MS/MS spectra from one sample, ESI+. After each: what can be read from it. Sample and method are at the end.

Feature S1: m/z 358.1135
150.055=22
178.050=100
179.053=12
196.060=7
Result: [M+H]+ of C15H19NO9; probably HMBOA + O-Hex, COc1ccc2c(c1)OC(OC1OC(CO)C(O)C(O)C1O)C(=O)N2 or a near isomer. Confidence 0.75. Retention time: 117 s.
Possible structures for C15H19NO9 [M+H]+ (probability): HMBOA + O-Hex, COc1ccc2c(c1)OC(OC1OC(CO)C(O)C(O)C1O)C(=O)N2, p=75%; COc1ccc2c(c1)OC(C1OC(CO)C(O)C(O)C1O)C(=O)N2O, p=3%; not listed, p=22%
Assigned peaks: 150.055 = C8H8NO2+; 178.050 = C9H8NO3+; 196.060 = C9H10NO4+

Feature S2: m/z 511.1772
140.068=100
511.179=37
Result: Best ion formula, uncertain: C22H32NaO12+. This ion alone may not settle the call. Much of the strong signal is not assigned to this ion. Retention time: 119 s.

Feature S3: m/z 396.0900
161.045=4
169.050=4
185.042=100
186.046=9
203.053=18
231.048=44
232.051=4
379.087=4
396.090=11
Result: [M+Na]+ of C15H19NO10; probably DIMBOA + O-Hex, COc1ccc2c(c1)OC(OC1OC(CO)C(O)C(O)C1O)C(=O)N2O or a near isomer. Confidence 0.86. Retention time: 119 s.
Possible structures for C15H19NO10 [M+Na]+ (probability): DIMBOA + O-Hex, COc1ccc2c(c1)OC(OC1OC(CO)C(O)C(O)C1O)C(=O)N2O, p=86%; not listed, p=14%
Assigned peaks: 185.042 = C6H10NaO5+; 203.053 = C6H12NaO6+; 231.048 = C7H12NaO7+; 396.090 = precursor

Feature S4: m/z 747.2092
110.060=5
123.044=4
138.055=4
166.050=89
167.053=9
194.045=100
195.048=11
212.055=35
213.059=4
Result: Best ion formula, uncertain: C30H39N2O20+. Confidence 0.88. Retention time: 120 s.
Possible structures for C15H19NO10 [2M+H]+ (probability): DIMBOA + O-Hex, COc1ccc2c(c1)OC(OC1OC(CO)C(O)C(O)C1O)C(=O)N2O, p=30%; not listed, p=70%
Assigned peaks: 110.060 = C6H8NO+; 138.055 = C7H8NO2+; 166.050 = C8H8NO3+; 194.045 = C9H8NO4+; 212.055 = C9H10NO5+

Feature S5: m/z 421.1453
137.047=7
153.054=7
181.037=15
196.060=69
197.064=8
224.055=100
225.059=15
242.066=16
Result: [M+NH4]+ of C16H21NO11; probably COc1ccc2c(c1OC)OC(OC1OC(CO)C(O)C(O)C1O)C(=O)N2O or a near isomer. Likely class: Organooxygen compounds. Confidence 0.72. Retention time: 120 s.
Possible structures for C16H21NO11 [M+NH4]+ (probability): COc1ccc2c(c1OC)OC(OC1OC(CO)C(O)C(O)C1O)C(=O)N2O, p=72%; not listed, p=28%
Assigned peaks: 153.054 = C8H9O3+; 181.037 = C8H7NO4+•; 196.060 = C9H10NO4+; 224.055 = C10H10NO5+; 242.066 = C10H12NO6+

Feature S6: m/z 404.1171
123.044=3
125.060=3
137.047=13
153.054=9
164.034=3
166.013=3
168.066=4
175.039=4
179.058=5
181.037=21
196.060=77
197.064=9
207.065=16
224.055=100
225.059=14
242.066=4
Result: Tentatively COc1ccc2c(c1OC)OC(OC1OC(CO)C(O)C(O)C1O)C(=O)N2O or a related isomer (C16H21NO11, [M+H]+). Likely class: Organooxygen compounds. Confidence 0.58. Retention time: 121 s.
Possible structures for C16H21NO11 [M+H]+ (probability): COc1ccc2c(c1OC)OC(OC1OC(CO)C(O)C(O)C1O)C(=O)N2O, p=58%; COc1cc2c(cc1OC)N(O)C(=O)C(OC1OC(CO)C(O)C(O)C1O)O2 (in silico), p=3%; not listed, p=39%
Assigned peaks: 137.047 = C7H7NO2+•; 153.054 = C8H9O3+; 168.066 = C8H10NO3+; 181.037 = C8H7NO4+•; 196.060 = C9H10NO4+; 207.065 = C11H11O4+; 224.055 = C10H10NO5+; 242.066 = C10H12NO6+

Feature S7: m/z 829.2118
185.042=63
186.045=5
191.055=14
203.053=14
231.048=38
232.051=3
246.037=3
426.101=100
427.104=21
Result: Best ion formula, uncertain: C32H42N2NaO22+. Likely class: Organooxygen compounds. Confidence 0.54. Retention time: 121 s.
Assigned peaks: 185.042 = C6H10NaO5+; 191.055 = C7H11O6+; 203.053 = C6H12NaO6+; 231.048 = C7H12NaO7+; 426.101 = C16H21NNaO11+

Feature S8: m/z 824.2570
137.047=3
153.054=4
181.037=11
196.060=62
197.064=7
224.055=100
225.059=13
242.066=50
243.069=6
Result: Best ion formula, uncertain: C32H46N3O22+. This ion alone may not settle the call. Confidence 0.83. Retention time: 121 s.
Assigned peaks: 153.054 = C8H9O3+; 181.037 = C8H7NO4+•; 196.060 = C9H10NO4+; 224.055 = C10H10NO5+; 242.066 = C10H12NO6+

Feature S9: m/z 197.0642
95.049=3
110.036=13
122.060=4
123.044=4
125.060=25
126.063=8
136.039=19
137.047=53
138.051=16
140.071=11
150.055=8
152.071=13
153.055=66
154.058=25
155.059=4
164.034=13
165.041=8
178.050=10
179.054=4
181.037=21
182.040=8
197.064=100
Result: Likely formula C9H9NO4 ([M+H]+, ion C9H10NO4+). The selected precursor is its M+1 isotope peak. Confidence 0.91. Retention time: 122 s.

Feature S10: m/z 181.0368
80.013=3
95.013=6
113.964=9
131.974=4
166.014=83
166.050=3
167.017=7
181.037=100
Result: Likely calcium adduct ion: CaC2H11N3O4+. Confidence 0.57. Retention time: 122 s.

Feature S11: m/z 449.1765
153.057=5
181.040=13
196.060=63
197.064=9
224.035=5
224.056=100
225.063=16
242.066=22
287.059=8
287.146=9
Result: Likely formula C18H25NO11 ([M+NH4]+, ion C18H29N2O11+). Confidence 0.74. Retention time: 122 s.
Assigned peaks: 196.060 = C9H10NO4+; 224.056 = C10H10NO5+; 225.063 = C10H11NO5+•; 242.066 = C10H12NO6+; 287.146 = C9H23N2O8+

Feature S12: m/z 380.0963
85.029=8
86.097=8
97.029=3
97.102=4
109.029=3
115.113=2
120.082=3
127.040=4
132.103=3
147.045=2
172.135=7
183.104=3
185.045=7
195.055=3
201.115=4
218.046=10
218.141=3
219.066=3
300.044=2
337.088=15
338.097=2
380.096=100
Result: Likely formula C15H19NO9 ([M+Na]+, ion C15H19NNaO9+). This scan alone may not settle the call. Confidence 0.78. Retention time: 124 s.
Possible structures for C15H19NO9 [M+Na]+ (probability): COc1ccc(C=C[N+](=O)[O-])cc1OC1OC(CO)C(O)C(O)C1O, p=7%; cyclo-dopa 5-O-glucoside, O=C(O)C1Cc2cc(OC3OC(CO)C(O)C(O)C3O)c(O)cc2N1, p=5%; not listed, p=88%
Assigned peaks: 85.029 = C4H5O2+; 86.097 = C5H12N+; 97.029 = C5H5O2+; 97.102 = C7H13+; 109.029 = C6H5O2+; 115.113 = C7H15O+; 120.082 = C8H10N+; 127.040 = C6H7O3+; 132.103 = C6H14NO2+; 183.104 = C13H13N+•; 185.045 = C8H9O5+; 201.115 = C13H15NO+•; 219.066 = C12H11O4+; 338.097 = C14H19NaO8+•; 380.096 = precursor

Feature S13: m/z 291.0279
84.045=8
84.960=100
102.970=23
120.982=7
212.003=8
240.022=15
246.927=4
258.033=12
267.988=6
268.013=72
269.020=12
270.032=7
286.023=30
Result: Likely calcium adduct ion: CaC11H11N2O5+. Confidence 0.65. Retention time: 124 s.

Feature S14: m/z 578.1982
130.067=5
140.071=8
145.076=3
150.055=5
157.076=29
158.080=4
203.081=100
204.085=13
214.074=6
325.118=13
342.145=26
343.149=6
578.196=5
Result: Small ions: 157.076 C10H9N2+, 140.071 C7H10NO2+. Retention time: 125 s.

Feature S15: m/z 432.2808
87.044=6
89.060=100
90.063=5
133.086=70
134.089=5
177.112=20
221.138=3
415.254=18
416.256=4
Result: [M+NH4]+ of C18H38O10, probably Nonaethylene glycol, OCCOCCOCCOCCOCCOCCOCCOCCOCCO. Likely class: Organooxygen compounds. Confidence 0.88. Retention time: 126 s.
Possible structures for C18H38O10 [M+NH4]+ (probability): Nonaethylene glycol, OCCOCCOCCOCCOCCOCCOCCOCCOCCO, p=88%; not listed, p=12%
Assigned peaks: 87.044 = C4H7O2+; 89.060 = C4H9O2+ from *CCOCCO; 133.086 = C6H13O3+ from *CCOCCOCCO; 177.112 = C8H17O4+ from *CCOCCOCCOCCO; 415.254 = C18H39O10+

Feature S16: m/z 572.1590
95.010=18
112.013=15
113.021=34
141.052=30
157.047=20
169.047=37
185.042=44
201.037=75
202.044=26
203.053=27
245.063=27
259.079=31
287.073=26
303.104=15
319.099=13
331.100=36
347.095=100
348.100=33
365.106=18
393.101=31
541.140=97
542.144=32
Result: Best ion formula, uncertain: C22H31NNaO15+. Confidence 0.64. Retention time: 128 s.
Assigned peaks: 95.010 = C3H4NaO2+; 113.021 = C3H6NaO3+; 141.052 = C5H10NaO3+; 157.047 = C5H10NaO4+; 169.047 = C6H10NaO4+; 185.042 = C6H10NaO5+; 201.037 = C6H10NaO6+; 203.053 = C6H12NaO6+; 245.063 = C8H14NaO7+; 259.079 = C9H16NaO7+; 303.104 = C11H20NaO8+; 319.099 = C11H20NaO9+; 331.100 = C12H20NaO9+; 347.095 = C12H20NaO10+; 365.106 = C12H22NaO11+; 393.101 = C13H22NaO12+; 541.140 = C21H28NNaO14+•

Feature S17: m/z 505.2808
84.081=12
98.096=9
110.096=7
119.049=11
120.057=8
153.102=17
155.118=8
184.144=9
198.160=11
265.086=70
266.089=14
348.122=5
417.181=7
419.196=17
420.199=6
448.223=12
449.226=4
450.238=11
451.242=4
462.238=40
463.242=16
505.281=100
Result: Best ion formula, uncertain: C29H37N4O4+. Confidence 0.59. Retention time: 128 s.
Assigned peaks: 84.081 = C5H10N+; 98.096 = C6H12N+; 110.096 = C7H12N+; 119.049 = C8H7O+; 120.057 = C8H8O+•; 153.102 = C8H13N2O+; 155.118 = C8H15N2O+; 184.144 = C9H18N3O+; 198.160 = C10H20N3O+; 265.086 = C17H13O3+; 348.122 = C21H18NO4+; 417.181 = C25H25N2O4+; 419.196 = C25H27N2O4+; 448.223 = C26H30N3O4+; 450.238 = C26H32N3O4+; 462.238 = C27H32N3O4+; 505.281 = precursor

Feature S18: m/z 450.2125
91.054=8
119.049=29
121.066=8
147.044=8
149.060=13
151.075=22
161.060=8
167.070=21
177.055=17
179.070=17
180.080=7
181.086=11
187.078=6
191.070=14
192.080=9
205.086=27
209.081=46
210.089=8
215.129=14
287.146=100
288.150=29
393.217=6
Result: Composition C23H32NO8+; not identified further. This scan alone may not settle the call. Confidence 0.91. Retention time: 129 s.
Assigned peaks: 91.054 = C7H7+; 119.049 = C8H7O+; 147.044 = C9H7O2+; 149.060 = C9H9O2+; 151.075 = C9H11O2+; 161.060 = C10H9O2+; 167.070 = C9H11O3+; 177.055 = C10H9O3+; 179.070 = C10H11O3+; 180.080 = C13H10N+; 181.086 = C10H13O3+; 191.070 = C11H11O3+; 192.080 = C14H10N+; 205.086 = C12H13O3+; 209.081 = C11H13O4+

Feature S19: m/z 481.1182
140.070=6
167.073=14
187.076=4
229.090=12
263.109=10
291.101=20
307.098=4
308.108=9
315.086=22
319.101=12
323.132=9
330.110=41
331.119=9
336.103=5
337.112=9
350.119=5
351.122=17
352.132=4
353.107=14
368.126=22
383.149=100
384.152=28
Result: Formula candidates: C23H21N4O6S+, score 0.15. Retention time: 129 s.

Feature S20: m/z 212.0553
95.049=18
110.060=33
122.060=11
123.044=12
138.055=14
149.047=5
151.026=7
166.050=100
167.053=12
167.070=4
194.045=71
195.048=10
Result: [M+H]+ of C9H9NO5, probably DIMBOA, COc1ccc2c(c1)OC(O)C(=O)N2O. Likely class: Benzoxazines. Confidence 0.79. Retention time: 129 s.
Possible structures for C9H9NO5 [M+H]+ (probability): DIMBOA, COc1ccc2c(c1)OC(O)C(=O)N2O, p=79%; not listed, p=21%
Assigned peaks: 95.049 = C6H7O+; 110.060 = C6H8NO+; 122.060 = C7H8NO+; 123.044 = C7H7O2+; 138.055 = C7H8NO2+; 166.050 = C8H8NO3+; 194.045 = C9H8NO4+

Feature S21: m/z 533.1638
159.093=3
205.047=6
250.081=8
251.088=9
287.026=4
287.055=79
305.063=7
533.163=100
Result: Likely formula C24H30O12 ([M+Na]+, ion C24H30NaO12+). This scan alone may not settle the call. Confidence 0.80. Retention time: 130 s.
Assigned peaks: 205.047 = C9H10NaO4+; 250.081 = C11H15NaO5+•; 287.026 = C7H11O12+; 287.055 = C15H11O6+; 305.063 = C13H14NaO7+; 533.163 = precursor

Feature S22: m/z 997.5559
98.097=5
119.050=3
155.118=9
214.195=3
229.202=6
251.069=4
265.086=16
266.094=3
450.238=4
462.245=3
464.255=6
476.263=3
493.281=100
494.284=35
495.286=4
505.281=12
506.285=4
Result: Small ions: 155.118 C8H15N2O+, 98.097 C6H12N+. Retention time: 130 s.

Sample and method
Species: Zea mays with Bacillus subtilis
Acquired on: Q-Exactive
Preparation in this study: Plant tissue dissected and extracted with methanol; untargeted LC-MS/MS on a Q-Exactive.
Extract: methanol
Treatment: Bacillus subtilis inoculation
Material: corn plant tissue
Study: Corn-Bacillus Interaction V
Keywords: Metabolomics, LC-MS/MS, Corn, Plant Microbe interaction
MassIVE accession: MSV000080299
